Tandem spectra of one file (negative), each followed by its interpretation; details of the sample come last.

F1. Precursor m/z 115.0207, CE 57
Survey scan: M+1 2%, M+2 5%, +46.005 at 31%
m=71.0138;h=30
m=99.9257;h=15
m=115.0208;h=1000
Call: Reads as inorganic or metal-containing ion. A better scan would help confirm this. Retention 3.5 min.

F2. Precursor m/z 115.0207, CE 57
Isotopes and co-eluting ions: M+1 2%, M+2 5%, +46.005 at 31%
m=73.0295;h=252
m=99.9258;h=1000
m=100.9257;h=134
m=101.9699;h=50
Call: Reads as inorganic or metal-containing ion. A better scan would help confirm this. Retention 3.5 min.

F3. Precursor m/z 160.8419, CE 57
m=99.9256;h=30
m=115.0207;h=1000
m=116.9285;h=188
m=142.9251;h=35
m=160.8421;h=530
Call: Reads as inorganic or metal-containing ion. The spectrum may be mixed. Retention 3.5 min.

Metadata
Sample origin: Homo sapiens
Instrument: Thermo Q Exactive HF hybrid Orbitrap
Time: 4 days
Treatment: mock infection (DMEM only)
Material: A549 cells
Strain: A549
Sample: genotype: Human
Project: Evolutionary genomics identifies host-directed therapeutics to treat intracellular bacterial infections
